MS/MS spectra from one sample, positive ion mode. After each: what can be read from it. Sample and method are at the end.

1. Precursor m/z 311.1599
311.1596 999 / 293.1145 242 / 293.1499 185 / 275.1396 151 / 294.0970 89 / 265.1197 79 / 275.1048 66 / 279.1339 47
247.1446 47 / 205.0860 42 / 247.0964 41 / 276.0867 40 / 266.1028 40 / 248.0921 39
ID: Best ion formula, uncertain: C15H23N2O5+. This ion alone may not settle the call. RT = 450 s.
Peak formulas, by exact mass: 205.0860 = C12H13O3+ (loss of C3H10N2O2); 247.0964 = C14H15O4+ (loss of CH8N2O); 247.1446 = C14H19N2O2+ (loss of CH2O2 + H2O); 248.0921 = C13H14NO4+ (loss of C2H9NO); 266.1028 = C13H16NO5+ (loss of C2H7N); 275.1396 = C15H19N2O3+ (loss of 2 H2O); 279.1339 = C14H19N2O4+ (loss of CH4O); 293.1499 = C15H21N2O4+ (loss of H2O); 311.1596 = C15H23N2O5+ precursor

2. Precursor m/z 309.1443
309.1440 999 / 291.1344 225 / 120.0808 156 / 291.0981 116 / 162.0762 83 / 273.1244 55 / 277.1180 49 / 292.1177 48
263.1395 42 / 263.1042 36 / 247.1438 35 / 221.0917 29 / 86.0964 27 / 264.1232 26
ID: Ion C15H21N2O5+, likely [M+H]+ of C15H20N2O5; structure open. This scan alone may not settle the call. RT = 450 s.
Peak formulas, by exact mass: 86.0964 = C5H12N+; 120.0808 = C8H10N+ (loss of C7H11NO5); 162.0762 = C6H12NO4+ (loss of C9H9NO); 221.0917 = C11H13N2O3+ (loss of C4H8O2); 247.1438 = C14H19N2O2+ (loss of CH2O3); 263.1395 = C14H19N2O3+ (loss of CH2O2); 264.1232 = C14H18NO4+ (loss of CH3NO); 273.1244 = C15H17N2O3+ (loss of 2 H2O); 277.1180 = C14H17N2O4+ (loss of CH4O); 291.1344 = C15H19N2O4+ (loss of H2O); 292.1177 = C15H18NO5+ (loss of NH3); 309.1440 = C15H21N2O5+ precursor

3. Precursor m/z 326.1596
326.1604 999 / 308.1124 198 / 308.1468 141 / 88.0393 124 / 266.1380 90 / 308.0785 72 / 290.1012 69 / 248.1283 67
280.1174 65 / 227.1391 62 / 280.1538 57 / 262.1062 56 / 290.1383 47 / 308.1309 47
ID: Ion C16H24NO6+, likely [M+H]+ of C16H23NO6; structure open. RT = 450 s.
Peak formulas, by exact mass: 88.0393 = C3H6NO2+; 248.1283 = C14H18NO3+ (loss of C2H6O3); 266.1380 = C14H20NO4+ (loss of C2H4O2); 280.1174 = C14H18NO5+ (loss of C2H6O); 280.1538 = C15H22NO4+ (loss of CH2O2); 290.1383 = C16H20NO4+ (loss of 2 H2O); 326.1604 = C16H24NO6+ precursor

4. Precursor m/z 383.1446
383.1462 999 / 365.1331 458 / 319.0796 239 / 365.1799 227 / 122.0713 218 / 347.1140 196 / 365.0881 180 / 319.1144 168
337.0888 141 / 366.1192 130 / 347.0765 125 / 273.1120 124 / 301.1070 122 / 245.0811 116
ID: Best ion formula, uncertain: C17H23N2O8+. This scan alone may not settle the call. RT = 451 s.
Peak formulas, by exact mass: 245.0811 = C14H13O4+ (loss of C3H10N2O4); 273.1120 = C16H17O4+ (loss of CH6N2O4); 319.1144 = C12H19N2O8+ (loss of C5H4); 366.1192 = C17H20NO8+ (loss of NH3); 383.1462 = C17H23N2O8+ precursor

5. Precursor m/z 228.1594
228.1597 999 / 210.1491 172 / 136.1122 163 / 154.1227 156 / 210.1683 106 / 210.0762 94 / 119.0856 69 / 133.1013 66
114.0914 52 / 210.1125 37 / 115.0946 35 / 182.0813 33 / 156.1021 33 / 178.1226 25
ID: Ion C12H22NO3+, likely [M+H]+ of C12H21NO3; structure open. RT = 453 s.
Peak formulas, by exact mass: 114.0914 = C6H12NO+ (loss of C6H10O2); 119.0856 = C9H11+ (loss of C3H11NO3); 133.1013 = C10H13+ (loss of C2H9NO3); 136.1122 = C9H14N+ (loss of C3H8O3); 154.1227 = C9H16NO+ (loss of C3H6O2); 156.1021 = C8H14NO2+ (loss of C4H8O); 178.1226 = C11H16NO+ (loss of CH6O2); 210.1491 = C12H20NO2+ (loss of H2O); 228.1597 = C12H22NO3+ precursor

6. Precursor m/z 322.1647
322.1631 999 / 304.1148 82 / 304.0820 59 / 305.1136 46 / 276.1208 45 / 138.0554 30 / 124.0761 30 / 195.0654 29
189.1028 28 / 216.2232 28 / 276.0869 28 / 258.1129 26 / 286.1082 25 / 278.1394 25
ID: Low-mass fragments fit 138.0554 C7H8NO2+, 124.0761 C7H10NO+. RT = 454 s

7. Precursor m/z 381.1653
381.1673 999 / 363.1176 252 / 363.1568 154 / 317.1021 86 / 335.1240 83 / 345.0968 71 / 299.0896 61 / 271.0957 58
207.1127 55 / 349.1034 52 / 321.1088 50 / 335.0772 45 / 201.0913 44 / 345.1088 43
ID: Best ion formula, uncertain: C18H25N2O7+. This ion alone may not settle the call. RT = 454 s

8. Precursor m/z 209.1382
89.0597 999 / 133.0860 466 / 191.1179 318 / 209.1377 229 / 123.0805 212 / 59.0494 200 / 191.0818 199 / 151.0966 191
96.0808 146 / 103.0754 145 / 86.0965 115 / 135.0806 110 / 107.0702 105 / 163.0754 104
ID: Low-mass fragments fit 151.0966 C6H15O4+, 133.0860 C6H13O3+, 107.0702 C4H11O3+, 103.0754 C5H11O2+, 96.0808 C6H10N+, 89.0597 C4H9O2+, 86.0965 C5H12N+, 59.0494 C3H7O+. RT = 454 s

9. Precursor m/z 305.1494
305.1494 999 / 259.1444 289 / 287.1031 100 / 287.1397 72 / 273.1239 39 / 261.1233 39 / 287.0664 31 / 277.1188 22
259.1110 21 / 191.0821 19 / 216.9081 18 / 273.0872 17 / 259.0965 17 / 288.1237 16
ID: Ion C16H21N2O4+, likely [M+H]+ of C16H20N2O4; structure open. RT = 455 s.
Peak formulas, by exact mass: 191.0821 = C10H11N2O2+ (loss of C6H10O2); 259.0965 = C15H15O4+ (loss of CH6N2); 259.1444 = C15H19N2O2+ (loss of CH2O2); 261.1233 = C14H17N2O3+ (loss of C2H4O); 273.1239 = C15H17N2O3+ (loss of CH4O); 277.1188 = C14H17N2O4+ (loss of C2H4); 287.1397 = C16H19N2O3+ (loss of H2O); 288.1237 = C16H18NO4+ (loss of NH3); 305.1494 = C16H21N2O4+ precursor

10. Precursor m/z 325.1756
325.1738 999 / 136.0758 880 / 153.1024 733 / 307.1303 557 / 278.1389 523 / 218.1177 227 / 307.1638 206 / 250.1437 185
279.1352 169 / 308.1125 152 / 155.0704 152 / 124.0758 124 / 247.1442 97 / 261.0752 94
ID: Mass differences fit C2H5NO2 to 250.1437. Low-mass fragments fit 155.0704 C8H11O3+, 153.1024 C8H13N2O+, 136.0758 C8H10NO+, 124.0758 C7H10NO+. RT = 455 s

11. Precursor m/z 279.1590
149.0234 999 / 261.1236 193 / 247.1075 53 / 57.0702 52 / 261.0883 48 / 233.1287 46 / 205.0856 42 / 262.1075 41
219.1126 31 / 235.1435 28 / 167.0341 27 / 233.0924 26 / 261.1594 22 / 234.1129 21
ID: [M+H]+ of C16H22O4; a weak lead is Dibutyl phthalate, CCCCOC(=O)c1ccccc1C(=O)OCCCC or something close to it. RT = 456 s.
Peak formulas, by exact mass: 57.0702 = C4H9+; 149.0234 = C8H5O3+ (loss of C8H18O); 205.0856 = C12H13O3+ (loss of C4H10O)
Ranked candidates for C16H22O4 [M+H]+: Dibutyl phthalate, CCCCOC(=O)c1ccccc1C(=O)OCCCC (0.17); Octyl hydrogen phthalate, CCCCCCCCOC(=O)c1ccccc1C(=O)O (0.08); Butyl isobutyl phthalate, CCCCOC(=O)c1ccccc1C(=O)OCC(C)C (0.05); Diisobutyl phthalate, CC(C)COC(=O)c1ccccc1C(=O)OCC(C)C (0.04); something else (0.66)

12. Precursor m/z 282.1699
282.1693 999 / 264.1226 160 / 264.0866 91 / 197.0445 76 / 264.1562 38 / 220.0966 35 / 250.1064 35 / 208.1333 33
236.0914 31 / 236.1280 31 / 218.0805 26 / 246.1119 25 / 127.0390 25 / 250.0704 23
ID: Ion C15H24NO4+, likely [M+H]+ of C15H23NO4; structure open. RT = 458 s

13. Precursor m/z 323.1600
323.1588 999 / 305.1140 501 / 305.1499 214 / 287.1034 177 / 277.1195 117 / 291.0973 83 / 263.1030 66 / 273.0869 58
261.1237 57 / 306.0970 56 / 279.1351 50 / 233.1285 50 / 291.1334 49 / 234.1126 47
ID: Composition C16H23N2O5+; not identified further. This ion alone may not settle the call. RT = 458 s

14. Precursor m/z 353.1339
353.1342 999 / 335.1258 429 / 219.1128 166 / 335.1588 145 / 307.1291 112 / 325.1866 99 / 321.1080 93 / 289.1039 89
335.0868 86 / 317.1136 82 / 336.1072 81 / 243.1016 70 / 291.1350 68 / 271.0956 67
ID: Best ion formula, uncertain: C16H21N2O7+. RT = 459 s.
Peak formulas, by exact mass: 219.1128 = C12H15N2O2+ (loss of C4H6O5); 243.1016 = C15H15O3+ (loss of CH6N2O4); 289.1039 = C11H17N2O7+ (loss of C5H4); 291.1350 = C15H19N2O4+ (loss of CH2O3); 307.1291 = C15H19N2O5+ (loss of CH2O2); 317.1136 = C16H17N2O5+ (loss of 2 H2O); 321.1080 = C15H17N2O6+ (loss of CH4O); 336.1072 = C16H18NO7+ (loss of NH3); 353.1342 = C16H21N2O7+ precursor

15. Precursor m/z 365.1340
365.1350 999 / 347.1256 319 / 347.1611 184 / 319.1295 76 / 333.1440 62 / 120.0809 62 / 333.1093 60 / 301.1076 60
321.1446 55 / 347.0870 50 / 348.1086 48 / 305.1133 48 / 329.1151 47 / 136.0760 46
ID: Ion C17H21N2O7+, likely [M+H]+ of C17H20N2O7; structure open. RT = 460 s

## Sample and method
Source given for the study: environmental samples
Study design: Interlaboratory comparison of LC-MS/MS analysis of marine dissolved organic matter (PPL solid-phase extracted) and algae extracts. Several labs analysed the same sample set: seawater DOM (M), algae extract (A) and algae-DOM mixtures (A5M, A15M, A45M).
Material: algae extract 5% in marine DOM
Method: laboratory 24
Extract: PPL solid-phase extraction
Title: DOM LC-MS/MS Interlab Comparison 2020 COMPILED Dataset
